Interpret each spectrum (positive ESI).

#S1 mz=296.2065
117.055  100 C5H9O3+ (loss of C8H21NO3);
89.060  20 C4H9O2+;
145.122  15 C8H17O2+ (loss of C5H13NO4);
223.118  9 C9H19O6+ (loss of C4H11N);
279.181  6 C13H27O6+ (loss of NH3);
101.096  4 C6H13O+ (loss of C7H17NO5);
163.097  3;
161.081  3;
147.102  3;
101.060  2;
87.044  2
Annotation: [M+NH4]+ of C13H26O6; best candidate, uncertain: methyl 2-[2-[2-(2-butoxyethoxy)ethoxy]ethoxy]acetate, CCCCOCCOCCOCCOCC(=O)OC. Confidence 0.66. tR 7.2 min.
Structure candidates for C13H26O6 [M+NH4]+, most likely first: methyl 2-[2-[2-(2-butoxyethoxy)ethoxy]ethoxy]acetate, CCCCOCCOCCOCCOCC(=O)OC 0.66; something else 0.34

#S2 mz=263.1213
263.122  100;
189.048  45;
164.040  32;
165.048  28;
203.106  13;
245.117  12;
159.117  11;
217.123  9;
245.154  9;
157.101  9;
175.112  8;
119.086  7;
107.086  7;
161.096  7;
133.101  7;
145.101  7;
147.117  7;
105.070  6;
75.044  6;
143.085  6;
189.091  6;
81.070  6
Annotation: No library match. Ranked ion formulas (unconfirmed): C14H19N2OS+ (72% of fragment height). If C14H19N2OS+: assigned ions: 189.048 C10H9N2S+, 175.112 C12H15O+, 165.048 C8H9N2S+, 161.096 C11H13O+, 159.117 C12H15+, 157.101 C12H13+, 147.117 C11H15+, 145.101 C11H13+, 143.085 C11H11+, 133.101 C10H13+, 119.086 C9H11+, 107.086 C8H11+, 105.070 C8H9+, 81.070 C6H9+. tR 7.2 min.

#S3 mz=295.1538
250.192  100;
295.154  90 C16H23O5+ (precursor);
277.143  58 C16H21O4+ (loss of H2O);
107.086  44 C8H11+ (loss of C8H12O5);
217.123  43 C14H17O2+ (loss of C2H6O3);
235.133  38 C14H19O3+ (loss of C2H4O2);
121.101  37 C9H13+ (loss of C7H10O5);
175.112  36 C12H15O+ (loss of C4H8O4);
231.138  34 C15H19O2+ (loss of CH2O2 + H2O);
131.086  34 C10H11+ (loss of C6H12O5);
109.065  34 C7H9O+ (loss of C9H14O4);
105.070  33 C8H9+ (loss of C8H14O5);
149.096  33 C10H13O+ (loss of C6H10O4);
189.128  32 C13H17O+ (loss of C3H6O4);
119.086  32 C9H11+ (loss of C7H12O5);
99.044  32 C5H7O2+ (loss of C11H16O3);
141.055  31 C7H9O3+ (loss of C9H14O2);
249.148  31 C15H21O3+ (loss of CH2O2);
145.101  31 C11H13+ (loss of C5H10O5);
95.086  30 C7H11+;
161.096  30 C11H13O+ (loss of C5H10O4);
93.070  30 C7H9+
Annotation: Composition C16H23O5+; not identified further. Confidence 1.00. tR 7.1 min.

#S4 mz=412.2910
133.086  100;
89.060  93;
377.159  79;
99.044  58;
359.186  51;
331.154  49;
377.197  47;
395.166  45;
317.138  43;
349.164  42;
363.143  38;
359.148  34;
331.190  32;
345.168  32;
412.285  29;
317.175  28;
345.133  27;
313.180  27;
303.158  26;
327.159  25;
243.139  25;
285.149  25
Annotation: Composition C19H42NO8+; not identified further. This scan alone may not settle the call. Some main peaks are unassigned, so the spectrum may be mixed. tR 7.0 min.

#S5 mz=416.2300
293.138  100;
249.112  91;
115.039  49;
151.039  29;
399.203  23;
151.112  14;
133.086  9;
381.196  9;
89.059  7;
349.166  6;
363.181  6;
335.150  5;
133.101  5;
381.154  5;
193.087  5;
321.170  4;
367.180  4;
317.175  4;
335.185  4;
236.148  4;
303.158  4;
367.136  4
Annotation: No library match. No formula scored well. Precursor loses NH3 to 399.203. Low-mass fragments fit 151.112 C10H15O+, 133.086 C6H13O3+, 115.039 C5H7O3+. tR 6.9 min.

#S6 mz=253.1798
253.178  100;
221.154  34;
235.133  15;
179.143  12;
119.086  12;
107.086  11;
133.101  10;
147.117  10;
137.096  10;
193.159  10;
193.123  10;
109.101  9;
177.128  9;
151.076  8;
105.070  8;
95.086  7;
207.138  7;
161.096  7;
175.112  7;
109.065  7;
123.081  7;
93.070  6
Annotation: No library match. No formula scored well. Precursor loses CH4O to 221.154, C2H6O to 207.138, C2H4O2 to 193.159. Low-mass fragments fit 151.076 C9H11O2+, 147.117 C11H15+, 137.096 C9H13O+, 133.101 C10H13+, 123.081 C8H11O+, 119.086 C9H11+, 109.101 C8H13+, 109.065 C7H9O+, 107.086 C8H11+, 105.070 C8H9+, 95.086 C7H11+, 93.070 C7H9+. tR 7.2 min.

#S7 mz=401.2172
295.154  100 C16H23O5+ (loss of C4H10O3);
205.123  49 C13H17O2+ (loss of C7H16O6);
223.133  45 C13H19O3+ (loss of C7H14O5);
167.071  41 C9H11O3+;
195.065  38 C10H11O4+;
99.044  31 C5H7O2+;
251.127  26 C14H19O4+ (loss of C6H14O4);
163.112  23 C11H15O+;
233.117  18;
159.117  17 C12H15+;
253.143  15 C14H21O4+ (loss of C6H12O4);
89.060  15 C4H9O2+;
177.055  15 C10H9O3+;
189.128  14 C13H17O+;
125.096  12 C8H13O+;
93.070  12 C7H9+;
145.101  12 C11H13+;
107.086  12 C8H11+;
177.128  11 C12H17O+;
161.133  11 C12H17+;
119.086  11 C9H11+;
121.101  11 C9H13+
Annotation: Ion formula probably C20H33O8+. Confidence 0.90. tR 6.9 min.

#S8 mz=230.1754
198.149  100 C11H20NO2+ (loss of CH4O);
170.154  30 C10H20NO+ (loss of C2H4O2);
153.091  12 C9H13O2+ (loss of C3H11NO);
107.086  10 C8H11+ (loss of C4H13NO3);
135.081  9 C9H11O+ (loss of C3H13NO2);
125.096  8 C8H13O+ (loss of C4H11NO2);
195.138  5 C12H19O2+ (loss of H2O + NH3);
177.128  3;
180.139  3;
88.112  2
Annotation: Ion C12H24NO3+, likely [M+H]+ of C12H23NO3; structure open. Confidence 0.78. tR 7.1 min.

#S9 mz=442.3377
117.091  100 C6H13O2+;
175.133  43 C9H19O3+;
89.060  32 C4H9O2+ (piece *COC(C)CO);
133.086  17 C6H13O3+;
143.107  14 C8H15O2+;
233.175  12 C12H25O4+;
425.312  12 C21H45O8+ (loss of NH3);
155.107  10 C9H15O2+;
111.080  10 C7H11O+;
115.075  9 C6H11O2+;
83.086  9 C6H11+;
177.112  9 C8H17O4+;
393.248  7;
251.185  5 C12H27O5+ (loss of C9H21NO3);
99.081  4 C6H11O+;
99.044  4;
129.091  4;
101.096  3;
407.164  3;
131.070  3;
87.044  2;
291.217  2
Annotation: [M+NH4]+ of C21H44O8, probably PPG (7), CC(O)COC(C)COC(C)COC(C)COC(C)COC(C)COC(C)CO. Class: Organooxygen compounds. Confidence 0.71. tR 7.0 min.
Structure candidates for C21H44O8 [M+NH4]+, most likely first: PPG (7), CC(O)COC(C)COC(C)COC(C)COC(C)COC(C)COC(C)CO 0.71; CC(O)COCC(C)OCC(C)OCC(C)OCC(C)OCC(C)OCC(C)O 0.04; something else 0.25

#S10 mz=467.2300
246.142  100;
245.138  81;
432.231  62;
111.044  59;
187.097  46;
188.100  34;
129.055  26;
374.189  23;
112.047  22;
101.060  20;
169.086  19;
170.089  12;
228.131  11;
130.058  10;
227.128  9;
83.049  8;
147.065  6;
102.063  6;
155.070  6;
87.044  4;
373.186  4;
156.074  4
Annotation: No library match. No formula scored well. Low-mass fragments fit 169.086 C9H13O3+, 155.070 C8H11O3+, 147.065 C6H11O4+, 129.055 C6H9O3+, 111.044 C6H7O2+, 101.060 C5H9O2+, 83.049 C5H7O+. tR 7.2 min.

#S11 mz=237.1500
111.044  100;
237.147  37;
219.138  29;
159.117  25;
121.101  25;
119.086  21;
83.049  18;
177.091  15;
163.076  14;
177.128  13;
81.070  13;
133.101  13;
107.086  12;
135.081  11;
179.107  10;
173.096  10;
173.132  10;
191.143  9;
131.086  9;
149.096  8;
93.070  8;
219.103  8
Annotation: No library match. No formula scored well. Low-mass fragments fit 173.132 C13H17+, 159.117 C12H15+, 149.096 C10H13O+, 135.081 C9H11O+, 133.101 C10H13+, 131.086 C10H11+, 121.101 C9H13+, 119.086 C9H11+, 111.044 C6H7O2+, 107.086 C8H11+, 93.070 C7H9+, 83.049 C5H7O+, 81.070 C6H9+. tR 7.0 min.

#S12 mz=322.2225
99.044  100 C5H7O2+;
304.191  72;
155.107  56 C9H15O2+ (loss of C6H17NO4);
88.076  53;
199.133  43;
159.065  39 C7H11O4+ (loss of C8H21NO2);
121.065  37 C8H9O+;
160.069  33;
89.060  27 C4H9O2+;
115.075  22 C6H11O2+;
124.076  22;
151.097  22 C6H15O4+ (loss of C9H17NO2);
87.044  17 C4H7O2+;
220.133  16 C13H18NO2+ (loss of C2H14O4);
101.096  14 C6H13O+;
154.123  14 C9H16NO+ (loss of C6H16O5);
133.086  13 C6H13O3+ (loss of C9H19NO3);
286.181  12;
138.091  11;
112.112  9;
90.063  9;
102.099  9
Annotation: Ion formula probably C15H32NO6+. The call may need more than this one scan. Confidence 0.74. tR 7.0 min.

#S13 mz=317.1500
257.129  100 C15H17N2O2+ (loss of C2H4O2);
285.123  84 C16H17N2O3+ (loss of CH4O);
229.136  17;
243.113  14 C14H15N2O2+ (loss of C3H6O2);
271.170  9;
299.164  9;
212.107  6 C14H14NO+ (loss of C3H7NO3);
157.101  6 C12H13+ (loss of C5H8N2O4);
257.153  6;
171.117  5 C13H15+ (loss of C4H6N2O4);
299.128  5;
197.133  5 C15H17+ (loss of C2H4N2O4);
183.117  4 C14H15+ (loss of C3H6N2O4);
159.117  4 C12H15+ (loss of C5H6N2O4);
105.070  4 C8H9+;
145.101  4 C11H13+ (loss of C6H8N2O4);
81.070  4 C6H9+;
133.101  4 C10H13+ (loss of C7H8N2O4);
109.065  4;
211.113  4;
240.103  4;
153.055  4
Annotation: Ion C17H21N2O4+, likely [M+H]+ of C17H20N2O4; structure open. Confidence 0.82. tR 7.0 min.

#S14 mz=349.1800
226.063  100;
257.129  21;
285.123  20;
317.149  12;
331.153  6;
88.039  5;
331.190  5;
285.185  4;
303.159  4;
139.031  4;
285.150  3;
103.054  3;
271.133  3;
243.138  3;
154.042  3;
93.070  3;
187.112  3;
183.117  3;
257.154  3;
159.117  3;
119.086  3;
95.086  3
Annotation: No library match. Ranked ion formulas (unconfirmed): C23H25O3+ (49% of fragment height). tR 7.0 min.

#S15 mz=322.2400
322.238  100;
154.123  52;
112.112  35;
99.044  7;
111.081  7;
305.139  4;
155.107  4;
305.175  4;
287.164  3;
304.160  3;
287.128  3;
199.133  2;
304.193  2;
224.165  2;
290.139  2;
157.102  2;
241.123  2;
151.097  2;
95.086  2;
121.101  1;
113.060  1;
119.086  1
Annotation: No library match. No formula scored well. Low-mass fragments fit 112.112 C7H14N+, 111.081 C7H11O+, 99.044 C5H7O2+. tR 7.0 min.

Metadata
Source given for the study: environmental samples
Mass spectrometer: Q Exactive
Preparation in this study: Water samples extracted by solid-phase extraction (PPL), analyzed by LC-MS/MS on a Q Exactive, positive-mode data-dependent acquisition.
Setting: coral reef, Moorea
Material: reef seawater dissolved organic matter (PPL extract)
Extract: solid-phase extraction (PPL)
Dataset: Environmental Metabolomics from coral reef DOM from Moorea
